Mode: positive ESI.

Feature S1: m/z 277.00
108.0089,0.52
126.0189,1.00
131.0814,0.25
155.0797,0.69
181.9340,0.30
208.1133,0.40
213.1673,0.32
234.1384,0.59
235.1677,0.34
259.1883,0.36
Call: Likely inorganic or metal-containing ion. A better scan would help confirm this. Estimated probability 0.78. Elutes at 675 s.

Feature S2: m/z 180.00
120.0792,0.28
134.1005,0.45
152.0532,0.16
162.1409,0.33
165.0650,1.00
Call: Likely inorganic or metal-containing ion. A better scan would help confirm this. Estimated probability 0.78. Elutes at 675 s.

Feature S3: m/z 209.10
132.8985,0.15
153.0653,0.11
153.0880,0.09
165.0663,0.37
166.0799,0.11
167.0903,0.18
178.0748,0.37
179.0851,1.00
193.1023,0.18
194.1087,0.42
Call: Likely inorganic or metal-containing ion. A better scan would help confirm this. Estimated probability 0.78. Elutes at 676 s.

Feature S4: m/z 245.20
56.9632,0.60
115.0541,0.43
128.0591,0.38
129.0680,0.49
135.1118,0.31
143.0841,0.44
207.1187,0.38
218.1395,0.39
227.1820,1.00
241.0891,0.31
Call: Low-mass fragments fit 115.0541 C9H7+. Elutes at 676 s.

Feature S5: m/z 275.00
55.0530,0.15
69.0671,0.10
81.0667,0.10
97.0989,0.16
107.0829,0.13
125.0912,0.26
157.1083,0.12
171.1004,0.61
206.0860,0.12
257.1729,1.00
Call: Unassigned. Elutes at 676 s.

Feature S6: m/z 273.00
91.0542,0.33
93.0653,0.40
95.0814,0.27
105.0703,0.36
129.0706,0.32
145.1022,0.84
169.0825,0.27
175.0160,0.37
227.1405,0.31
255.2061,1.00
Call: Unknown. Elutes at 676 s.

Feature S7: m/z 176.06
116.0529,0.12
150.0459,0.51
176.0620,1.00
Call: Likely inorganic or metal-containing ion. A better scan would help confirm this. Estimated probability 0.78. Elutes at 676 s.

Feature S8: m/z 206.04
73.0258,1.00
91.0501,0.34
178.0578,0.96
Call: Likely inorganic or metal-containing ion. A better scan would help confirm this. Estimated probability 0.78. Elutes at 677 s.

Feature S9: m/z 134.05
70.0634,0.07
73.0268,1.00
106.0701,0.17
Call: Likely inorganic or metal-containing ion. A better scan would help confirm this. Estimated probability 0.78. Elutes at 677 s.

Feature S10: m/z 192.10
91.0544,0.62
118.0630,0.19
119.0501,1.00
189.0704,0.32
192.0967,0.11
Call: Likely inorganic or metal-containing ion. A better scan would help confirm this. Estimated probability 0.78. Elutes at 677 s.

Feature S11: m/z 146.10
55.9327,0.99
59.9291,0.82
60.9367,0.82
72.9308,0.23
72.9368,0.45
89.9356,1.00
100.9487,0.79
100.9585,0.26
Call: Likely inorganic or metal-containing ion. A better scan would help confirm this. Estimated probability 0.78. Elutes at 677 s.

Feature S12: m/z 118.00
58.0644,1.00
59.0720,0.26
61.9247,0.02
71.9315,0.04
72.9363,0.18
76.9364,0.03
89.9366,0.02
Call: Likely inorganic or metal-containing ion. A better scan would help confirm this. Estimated probability 0.78. Elutes at 678 s.

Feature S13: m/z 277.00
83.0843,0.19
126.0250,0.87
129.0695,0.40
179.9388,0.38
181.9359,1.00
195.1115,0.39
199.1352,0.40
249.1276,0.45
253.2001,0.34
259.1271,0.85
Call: Likely inorganic or metal-containing ion. A better scan would help confirm this. Estimated probability 0.78. Elutes at 678 s.

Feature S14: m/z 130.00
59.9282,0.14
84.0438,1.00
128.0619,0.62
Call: Likely inorganic or metal-containing ion. A better scan would help confirm this. Estimated probability 0.78. Elutes at 678 s.

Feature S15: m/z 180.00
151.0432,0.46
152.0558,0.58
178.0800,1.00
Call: Likely inorganic or metal-containing ion. A better scan would help confirm this. Estimated probability 0.78. Elutes at 678 s.

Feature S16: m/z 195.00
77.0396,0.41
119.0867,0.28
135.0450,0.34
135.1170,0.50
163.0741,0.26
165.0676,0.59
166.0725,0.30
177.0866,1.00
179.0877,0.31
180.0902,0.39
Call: Unknown. Elutes at 678 s.

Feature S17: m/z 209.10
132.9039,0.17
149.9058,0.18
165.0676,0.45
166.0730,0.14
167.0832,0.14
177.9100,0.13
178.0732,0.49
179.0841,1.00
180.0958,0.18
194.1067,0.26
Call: Likely inorganic or metal-containing ion. A better scan would help confirm this. Estimated probability 0.78. Elutes at 678 s.

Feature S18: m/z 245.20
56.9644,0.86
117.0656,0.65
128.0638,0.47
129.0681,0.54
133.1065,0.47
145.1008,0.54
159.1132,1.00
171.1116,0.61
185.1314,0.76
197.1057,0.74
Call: Likely inorganic or metal-containing ion. A better scan would help confirm this. Estimated probability 0.78. Elutes at 678 s.

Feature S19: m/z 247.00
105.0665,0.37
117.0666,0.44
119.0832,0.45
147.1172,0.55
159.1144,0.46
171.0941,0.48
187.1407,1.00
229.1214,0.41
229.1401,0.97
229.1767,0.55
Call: No confident match or formula. Elutes at 678 s.

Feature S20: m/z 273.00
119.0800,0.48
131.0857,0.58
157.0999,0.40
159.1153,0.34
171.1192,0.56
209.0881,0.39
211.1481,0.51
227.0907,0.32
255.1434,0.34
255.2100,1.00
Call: Not annotated. Elutes at 679 s.

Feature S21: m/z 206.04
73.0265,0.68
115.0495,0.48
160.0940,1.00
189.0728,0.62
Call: Likely inorganic or metal-containing ion. A better scan would help confirm this. Estimated probability 0.78. Elutes at 679 s.

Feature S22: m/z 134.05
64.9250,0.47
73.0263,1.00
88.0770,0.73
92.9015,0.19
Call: Likely inorganic or metal-containing ion. A better scan would help confirm this. Estimated probability 0.78. Elutes at 679 s.

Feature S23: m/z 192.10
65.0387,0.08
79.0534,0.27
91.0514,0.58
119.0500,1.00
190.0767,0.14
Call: Likely inorganic or metal-containing ion. A better scan would help confirm this. Estimated probability 0.78. Elutes at 679 s.

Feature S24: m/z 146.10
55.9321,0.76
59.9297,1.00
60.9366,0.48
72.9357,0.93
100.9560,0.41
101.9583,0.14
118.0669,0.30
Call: Likely inorganic or metal-containing ion. Estimated probability 0.80. Elutes at 680 s.

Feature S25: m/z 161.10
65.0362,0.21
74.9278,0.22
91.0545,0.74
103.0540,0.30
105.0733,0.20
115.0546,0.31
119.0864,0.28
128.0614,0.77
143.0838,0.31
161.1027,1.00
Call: Likely inorganic or metal-containing ion. A better scan would help confirm this. Estimated probability 0.78. Elutes at 680 s.

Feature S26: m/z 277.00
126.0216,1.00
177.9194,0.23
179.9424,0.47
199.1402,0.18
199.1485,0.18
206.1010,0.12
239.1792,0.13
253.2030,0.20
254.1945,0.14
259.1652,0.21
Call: Likely inorganic or metal-containing ion. A better scan would help confirm this. Estimated probability 0.78. Elutes at 680 s.

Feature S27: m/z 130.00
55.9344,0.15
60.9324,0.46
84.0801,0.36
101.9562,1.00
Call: Likely inorganic or metal-containing ion. Estimated probability 0.80. Elutes at 680 s.

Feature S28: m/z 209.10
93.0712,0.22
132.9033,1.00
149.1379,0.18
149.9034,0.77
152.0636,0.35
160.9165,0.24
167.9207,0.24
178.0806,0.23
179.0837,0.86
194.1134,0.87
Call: Likely inorganic or metal-containing ion. A better scan would help confirm this. Estimated probability 0.78. Elutes at 681 s.

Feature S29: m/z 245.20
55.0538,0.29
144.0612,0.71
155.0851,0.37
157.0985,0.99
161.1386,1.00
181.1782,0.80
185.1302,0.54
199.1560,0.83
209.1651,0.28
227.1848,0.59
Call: Likely inorganic or metal-containing ion. A better scan would help confirm this. Estimated probability 0.78. Elutes at 681 s.

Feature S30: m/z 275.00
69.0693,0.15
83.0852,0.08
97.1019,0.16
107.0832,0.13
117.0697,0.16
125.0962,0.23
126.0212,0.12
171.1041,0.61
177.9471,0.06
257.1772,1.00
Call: Unassigned. Elutes at 681 s.

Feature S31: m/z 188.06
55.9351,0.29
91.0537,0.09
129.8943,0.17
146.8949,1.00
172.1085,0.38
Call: Likely inorganic or metal-containing ion. A better scan would help confirm this. Estimated probability 0.78. Elutes at 682 s.

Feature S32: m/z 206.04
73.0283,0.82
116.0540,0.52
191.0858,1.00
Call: Likely inorganic or metal-containing ion. A better scan would help confirm this. Estimated probability 0.78. Elutes at 682 s.

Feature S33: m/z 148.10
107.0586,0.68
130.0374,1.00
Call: Likely inorganic or metal-containing ion. A better scan would help confirm this. Estimated probability 0.78. Elutes at 682 s.

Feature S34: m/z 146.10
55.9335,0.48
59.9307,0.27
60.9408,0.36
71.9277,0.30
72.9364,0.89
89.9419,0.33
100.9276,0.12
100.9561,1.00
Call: Likely inorganic or metal-containing ion. Estimated probability 0.80. Elutes at 682 s.

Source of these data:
Source: Mus musculus
Mass spectrometer: ABI Sciex 5600 TripleTOF
Preparation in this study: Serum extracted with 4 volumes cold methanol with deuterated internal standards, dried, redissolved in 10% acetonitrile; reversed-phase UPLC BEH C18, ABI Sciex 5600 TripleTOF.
Run details: treatment: none (chow diet); genotype: Ahr heterozygous (Ahr+/-); material: serum; chromatography: Reversed phase; ACQUITY UPLC BEH C18 (100 x 2.1mm,1.7um)
Title: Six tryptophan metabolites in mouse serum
